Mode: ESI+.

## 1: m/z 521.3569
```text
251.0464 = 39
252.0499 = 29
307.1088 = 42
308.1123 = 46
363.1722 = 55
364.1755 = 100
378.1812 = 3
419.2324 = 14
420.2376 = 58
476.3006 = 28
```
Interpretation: Ion formula probably C30H51NO4P+. What was isolated is the M+1 isotope of that ion. It comes off at 6.3 min.

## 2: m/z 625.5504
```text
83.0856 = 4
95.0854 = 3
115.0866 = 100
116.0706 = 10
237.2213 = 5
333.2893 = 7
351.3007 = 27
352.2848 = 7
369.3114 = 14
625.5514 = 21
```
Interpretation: Tentatively CCCCCCCCCCCCCCCC(=O)OC(CCCCCCCCCCCCC)CC(=O)NC(CCCN)C(=O)O or a related isomer (C37H72N2O5, [M+H]+). Confidence 0.52. It comes off at 6.7 min.
Structure candidates for C37H72N2O5 [M+H]+, most likely first: CCCCCCCCCCCCCCCC(=O)OC(CCCCCCCCCCCCC)CC(=O)NC(CCCN)C(=O)O 0.42 | CCCCCCCCCCCCCCCC(=O)OC(CCCCCCCC)CCCCCCC(=O)NC(CCCN)C(=O)O 0.04 | not listed 0.54
Assigned peaks: 625.5514 precursor | 369.3114 C21H41N2O3+ | 352.2848 C21H38NO3+ | 351.3007 C21H39N2O2+ | 333.2893 C21H37N2O+ | 237.2213 C16H29O+ | 116.0706 C5H10NO2+ | 115.0866 C5H11N2O+

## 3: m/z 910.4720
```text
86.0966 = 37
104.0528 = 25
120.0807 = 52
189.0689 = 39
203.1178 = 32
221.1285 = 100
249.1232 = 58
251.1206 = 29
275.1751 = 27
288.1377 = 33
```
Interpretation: Small ions: 120.0807 C8H10N+, 86.0966 C5H12N+. Possible markers: 120.0807 (phenylalanine immonium), 86.0966 (leucine or isoleucine immonium). It comes off at 2.8 min.

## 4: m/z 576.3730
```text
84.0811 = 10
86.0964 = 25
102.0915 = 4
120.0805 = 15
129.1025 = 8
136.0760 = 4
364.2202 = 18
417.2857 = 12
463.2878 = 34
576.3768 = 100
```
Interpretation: C28H51N5NaO6+; most likely C28H51N5O6 as [M+Na]+. No structure assigned. Another ion of the same compound would help confirm this. Confidence 0.89. It comes off at 2.8 min.
Assigned peaks: 576.3768 precursor | 463.2878 C22H40N4NaO5+ (loss of C6H11NO) | 136.0760 C8H10NO+ | 129.1025 C6H13N2O+ | 120.0805 C8H10N+ | 102.0915 C5H12NO+ | 86.0964 C5H12N+ | 84.0811 C5H10N+

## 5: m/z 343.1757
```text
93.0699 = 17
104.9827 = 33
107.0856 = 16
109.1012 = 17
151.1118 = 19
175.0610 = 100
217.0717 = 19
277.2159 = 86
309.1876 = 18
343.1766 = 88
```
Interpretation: Losses from the precursor: H2S to 309.1876. Small ions: 109.1012 C8H13+, 107.0856 C8H11+, 93.0699 C7H9+. It comes off at 5.6 min.

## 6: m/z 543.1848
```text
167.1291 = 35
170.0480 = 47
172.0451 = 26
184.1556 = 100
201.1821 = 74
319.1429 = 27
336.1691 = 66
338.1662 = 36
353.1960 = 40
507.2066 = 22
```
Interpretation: Not annotated. It comes off at 3.1 min.

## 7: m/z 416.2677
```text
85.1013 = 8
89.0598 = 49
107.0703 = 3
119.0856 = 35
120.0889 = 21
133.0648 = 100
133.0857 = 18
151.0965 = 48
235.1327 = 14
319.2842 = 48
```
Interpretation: Tentatively 2-[2-(2-dodecoxyethoxy)ethoxy]ethyl hydrogen sulfate, CCCCCCCCCCCCOCCOCCOCCOS(=O)(=O)O or a related isomer (C18H38O7S, [M+NH4]+). Confidence 0.61. It comes off at 5.2 min.
Structure candidates for C18H38O7S [M+NH4]+, most likely first: 2-[2-(2-dodecoxyethoxy)ethoxy]ethyl hydrogen sulfate, CCCCCCCCCCCCOCCOCCOCCOS(=O)(=O)O 0.61 | not listed 0.39
Assigned peaks: 319.2842 C18H39O4+ (loss of H3NO3S) | 151.0965 C6H15O4+ | 133.0857 C6H13O3+ | 133.0648 C9H9O+ | 119.0856 C9H11+ | 89.0598 C4H9O2+ | 85.1013 C6H13+

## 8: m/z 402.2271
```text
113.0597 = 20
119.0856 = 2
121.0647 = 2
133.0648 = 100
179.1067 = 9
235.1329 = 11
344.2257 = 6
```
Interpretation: C23H32NO5+; most likely C23H28O5 as [M+NH4]+. No structure assigned. Confidence 0.88. It comes off at 5.2 min.
Assigned peaks: 235.1329 C14H19O3+ (loss of C9H13NO2) | 179.1067 C11H15O2+ | 133.0648 C9H9O+ | 113.0597 C6H9O2+

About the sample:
Species: Homo sapiens
Acquired on: Q Exactive
This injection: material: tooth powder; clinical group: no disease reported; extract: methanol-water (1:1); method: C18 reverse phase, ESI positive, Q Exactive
Dataset: phase2 1000 teeth
Tags: Teeth, Stains
MassIVE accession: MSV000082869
